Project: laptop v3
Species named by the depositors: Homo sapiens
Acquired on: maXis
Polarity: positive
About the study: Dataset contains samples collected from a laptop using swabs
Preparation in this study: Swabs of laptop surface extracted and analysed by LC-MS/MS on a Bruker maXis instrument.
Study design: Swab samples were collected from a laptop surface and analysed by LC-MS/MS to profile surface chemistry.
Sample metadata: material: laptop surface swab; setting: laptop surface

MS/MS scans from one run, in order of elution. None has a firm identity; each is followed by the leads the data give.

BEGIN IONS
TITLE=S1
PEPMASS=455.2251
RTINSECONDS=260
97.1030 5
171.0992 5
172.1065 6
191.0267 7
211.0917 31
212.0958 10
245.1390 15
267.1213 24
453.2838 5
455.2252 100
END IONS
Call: Tentative composition C21H36NaO9+. A better scan would help confirm this.

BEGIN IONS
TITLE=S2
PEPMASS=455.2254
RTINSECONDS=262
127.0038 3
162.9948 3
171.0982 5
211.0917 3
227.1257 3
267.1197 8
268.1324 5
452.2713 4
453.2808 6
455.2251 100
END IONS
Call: Tentative composition C21H36NaO9+. A better scan would help confirm this.

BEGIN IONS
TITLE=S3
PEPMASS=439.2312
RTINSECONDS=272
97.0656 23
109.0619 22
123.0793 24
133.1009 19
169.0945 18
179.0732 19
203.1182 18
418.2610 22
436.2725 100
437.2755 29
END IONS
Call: Fragments with one fitting formula: 133.1009 C10H13+, 97.0656 C6H9O+. No confident formula. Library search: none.

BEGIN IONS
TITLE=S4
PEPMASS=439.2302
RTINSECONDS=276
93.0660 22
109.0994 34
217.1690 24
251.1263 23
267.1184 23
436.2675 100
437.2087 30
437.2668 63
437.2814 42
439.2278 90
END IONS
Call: No confident formula. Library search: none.

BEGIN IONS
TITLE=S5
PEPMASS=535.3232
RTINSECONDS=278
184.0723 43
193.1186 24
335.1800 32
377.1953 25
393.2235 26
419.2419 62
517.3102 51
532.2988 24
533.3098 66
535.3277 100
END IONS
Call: Precursor loses H2O to 517.3102. No confident formula. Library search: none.

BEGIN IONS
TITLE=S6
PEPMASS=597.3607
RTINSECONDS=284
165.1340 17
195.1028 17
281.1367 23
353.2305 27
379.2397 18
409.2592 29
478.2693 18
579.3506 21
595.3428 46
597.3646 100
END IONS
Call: Precursor loses H2O to 579.3506. No confident formula. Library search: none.

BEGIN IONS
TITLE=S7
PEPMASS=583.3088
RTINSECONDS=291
109.0649 10 C7H9O+
171.0999 12 C7H16NaO3+
213.1149 13
227.1251 11 C10H20NaO4+
395.2041 36
409.2242 22 C22H33O7+
423.1962 12 C20H32NaO8+
437.2153 17 C21H34NaO8+
581.3308 26
583.3076 100 precursor
END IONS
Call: Tentative composition C28H48NaO11+.

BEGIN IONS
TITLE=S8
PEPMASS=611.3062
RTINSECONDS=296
125.0960 9 C8H13O+
197.0786 9 C8H14NaO4+
211.0951 24
212.0995 6
213.1122 6 C11H17O4+
227.1273 5 C12H19O4+
423.2011 35
424.1980 9
437.2165 16
611.3068 100 precursor
END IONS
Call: Tentative composition C29H48NaO12+.

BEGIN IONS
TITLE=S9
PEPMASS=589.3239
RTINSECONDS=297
125.0961 35 C8H13O+
157.0864 26 C8H13O3+
171.1015 46 C9H15O3+
213.1121 37 C11H17O4+
227.1279 100 C12H19O4+
383.2071 46 C20H31O7+
397.2221 21 C21H33O7+
401.2184 47 C20H33O8+
415.2368 24
553.3005 21 C29H45O10+ (loss of 2 H2O)
END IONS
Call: Tentative composition C29H49O12+.

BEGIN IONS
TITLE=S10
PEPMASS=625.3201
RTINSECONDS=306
107.0863 5 C8H11+
125.0971 4
171.0998 6 C7H16NaO3+
211.0938 21 C9H16NaO4+
212.0981 4
227.1275 11 C12H19O4+
437.2145 45
438.2169 8
623.3306 4
625.3206 100 precursor
END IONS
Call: Tentative composition C30H50NaO12+.

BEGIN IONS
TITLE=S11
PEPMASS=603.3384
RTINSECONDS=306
107.0852 26 C8H11+
125.0957 39 C8H13O+
153.0914 20 C9H13O2+
171.1013 82 C9H15O3+
227.1287 100 C12H19O4+
245.1362 23
397.2219 71 C21H33O7+
415.2304 57 C21H35O8+
567.3135 19 C30H47O10+ (loss of 2 H2O)
601.3685 28
END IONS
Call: Tentative composition C30H51O12+.

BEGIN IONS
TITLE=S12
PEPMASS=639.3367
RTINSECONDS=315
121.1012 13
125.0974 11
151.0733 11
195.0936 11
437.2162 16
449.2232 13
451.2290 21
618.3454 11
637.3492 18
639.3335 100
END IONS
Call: Tentative composition C31H52NaO12+. Another ion of the same compound would help confirm this.

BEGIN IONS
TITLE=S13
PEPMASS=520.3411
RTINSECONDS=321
124.9987 28 C2H6O4P+
163.1085 8
184.0726 100 C5H15NO4P+
265.1447 7 C15H21O4+
335.1867 8
337.1038 16
419.2286 12
517.3058 11
518.3204 17
520.3373 29 precursor
END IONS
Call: Tentative composition C26H51NO7P+. Likely class: Glycerophospholipids.

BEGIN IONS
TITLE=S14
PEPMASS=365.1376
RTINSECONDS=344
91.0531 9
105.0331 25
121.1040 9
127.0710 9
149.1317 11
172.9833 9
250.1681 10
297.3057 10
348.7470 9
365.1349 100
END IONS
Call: Tentative composition C20H22NaO5+. Another ion of the same compound would help confirm this.

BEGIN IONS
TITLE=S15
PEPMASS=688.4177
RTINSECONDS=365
146.9813 26 C2H5NaO4P+
181.0773 12
249.1082 16 C12H18NaO4+
505.3467 100
506.3514 23
629.3453 65 C30H55NaO10P+ (loss of C3H9N)
630.3511 23
631.3524 14
685.4222 15
688.4158 38 precursor
END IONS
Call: Likely the lipid PC 25:1;O2 (C33H64NO10P, [M+Na]+).

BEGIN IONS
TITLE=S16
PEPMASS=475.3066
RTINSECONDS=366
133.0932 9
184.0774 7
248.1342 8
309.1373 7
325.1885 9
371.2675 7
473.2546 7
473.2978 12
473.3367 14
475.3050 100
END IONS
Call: Tentative composition C28H43O6+. A better scan would help confirm this.

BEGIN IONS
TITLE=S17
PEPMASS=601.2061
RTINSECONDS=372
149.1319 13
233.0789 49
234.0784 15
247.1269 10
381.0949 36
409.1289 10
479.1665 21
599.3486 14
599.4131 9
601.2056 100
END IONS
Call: Fragments with one fitting formula: 149.1319 C11H17+. No confident formula. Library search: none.

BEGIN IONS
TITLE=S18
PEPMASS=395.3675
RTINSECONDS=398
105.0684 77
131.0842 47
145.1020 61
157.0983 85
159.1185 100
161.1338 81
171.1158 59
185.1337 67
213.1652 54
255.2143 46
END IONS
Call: Tentative composition C29H47+. A better scan would help confirm this.

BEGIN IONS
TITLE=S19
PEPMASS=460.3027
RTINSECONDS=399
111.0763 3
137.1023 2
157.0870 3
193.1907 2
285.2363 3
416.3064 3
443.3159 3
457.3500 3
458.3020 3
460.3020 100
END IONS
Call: Tentative composition C25H43NNaO5+.

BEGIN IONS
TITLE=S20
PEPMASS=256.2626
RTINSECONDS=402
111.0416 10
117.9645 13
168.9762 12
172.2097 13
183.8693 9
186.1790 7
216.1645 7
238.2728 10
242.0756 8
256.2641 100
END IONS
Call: Tentative composition C16H34NO+. A better scan would help confirm this.

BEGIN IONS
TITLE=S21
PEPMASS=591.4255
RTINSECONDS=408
95.0856 5 C7H11+
107.0863 4 C8H11+
135.1143 5
317.1697 9
393.3501 5 C29H45+
411.3620 100 C29H47O+
412.3658 42
413.3659 7
429.3710 8 C29H49O2+
589.4188 10
END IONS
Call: Ion C35H59O7+, likely [M+H]+ of C35H58O7; structure open.
Ranked candidates for C35H58O7 [M+H]+: CCC(CCC(C)C1CCC2C3C(=O)C=C4CC(OC5OC(CO)C(O)C(O)C5O)CCC4(C)C3CCC12C)C(C)C, p=0.47; none of these, p=0.53

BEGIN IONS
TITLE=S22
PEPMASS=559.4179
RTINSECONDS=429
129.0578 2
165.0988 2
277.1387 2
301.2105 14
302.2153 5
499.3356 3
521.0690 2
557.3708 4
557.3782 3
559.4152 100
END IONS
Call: No confident formula. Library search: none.

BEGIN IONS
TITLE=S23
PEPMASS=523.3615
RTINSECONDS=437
171.1037 2
209.0789 10 C9H14NaO4+
210.0844 2
211.0934 12 C9H16NaO4+
245.1333 2
265.1056 4
267.1208 7 C12H20NaO5+
313.2728 7 C19H37O3+
521.3442 37
523.3612 100 precursor
END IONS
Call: The ion is C28H52NaO7+. Likely class: Glycerolipids.

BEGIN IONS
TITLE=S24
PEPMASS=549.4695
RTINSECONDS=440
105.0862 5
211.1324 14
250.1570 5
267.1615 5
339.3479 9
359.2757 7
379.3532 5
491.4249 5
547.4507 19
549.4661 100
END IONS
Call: No confident formula. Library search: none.

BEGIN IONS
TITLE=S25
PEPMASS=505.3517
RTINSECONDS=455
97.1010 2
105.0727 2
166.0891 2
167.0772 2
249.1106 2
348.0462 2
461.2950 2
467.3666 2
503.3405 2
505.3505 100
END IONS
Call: Tentative composition C30H49O6+.

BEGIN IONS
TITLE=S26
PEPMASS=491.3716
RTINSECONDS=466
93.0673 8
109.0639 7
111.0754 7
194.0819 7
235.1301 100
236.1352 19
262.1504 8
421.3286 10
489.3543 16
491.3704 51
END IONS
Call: The ion is C30H51O5+. A better scan would help confirm this. Much of the strong signal is not assigned to this ion.

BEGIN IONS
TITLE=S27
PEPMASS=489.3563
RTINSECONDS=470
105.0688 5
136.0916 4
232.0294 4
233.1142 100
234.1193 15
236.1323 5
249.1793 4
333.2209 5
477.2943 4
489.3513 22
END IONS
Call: Tentative composition C30H49O5+. A better scan would help confirm this. Much of the strong signal is not assigned to this ion.

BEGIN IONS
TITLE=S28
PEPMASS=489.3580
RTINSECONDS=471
54.9051 5
123.0800 6 C8H11O+
213.9965 5
229.9989 5
233.1159 100 C14H17O3+
234.1194 19
235.1316 6 C14H19O3+
249.1627 8 C19H21+
487.3634 6
489.3511 9
END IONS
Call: Tentative composition C30H49O5+.

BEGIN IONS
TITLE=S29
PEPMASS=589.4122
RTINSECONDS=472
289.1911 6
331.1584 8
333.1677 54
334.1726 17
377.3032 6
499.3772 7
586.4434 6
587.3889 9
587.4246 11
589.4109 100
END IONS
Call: Tentative composition C35H57O7+. A better scan would help confirm this.

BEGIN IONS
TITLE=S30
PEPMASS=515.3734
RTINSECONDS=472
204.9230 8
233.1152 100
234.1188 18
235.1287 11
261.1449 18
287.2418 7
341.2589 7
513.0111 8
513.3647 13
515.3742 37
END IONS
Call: Tentative composition C32H51O5+.

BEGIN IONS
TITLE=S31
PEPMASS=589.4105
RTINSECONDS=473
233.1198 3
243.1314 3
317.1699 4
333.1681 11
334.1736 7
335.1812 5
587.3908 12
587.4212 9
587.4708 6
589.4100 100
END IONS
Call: Tentative composition C35H57O7+. A better scan would help confirm this.

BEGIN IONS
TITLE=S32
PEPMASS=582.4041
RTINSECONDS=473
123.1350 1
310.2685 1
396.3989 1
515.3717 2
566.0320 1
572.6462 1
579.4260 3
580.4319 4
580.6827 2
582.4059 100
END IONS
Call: No confident formula. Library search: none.

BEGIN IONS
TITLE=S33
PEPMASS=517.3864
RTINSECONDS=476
95.0504 4
163.1105 4
233.1141 5 C12H18NaO3+
261.1460 100 C14H22NaO3+
262.1487 27
263.1600 4
514.4550 4
515.3380 6
515.3691 6
517.3842 35 precursor
END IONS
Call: Ion C30H54NaO5+, likely [M+Na]+ of C30H54O5; structure open. A better scan would help confirm this.

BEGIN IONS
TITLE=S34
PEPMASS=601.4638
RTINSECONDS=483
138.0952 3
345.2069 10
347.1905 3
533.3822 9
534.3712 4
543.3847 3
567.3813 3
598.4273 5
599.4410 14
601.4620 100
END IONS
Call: No confident formula. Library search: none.
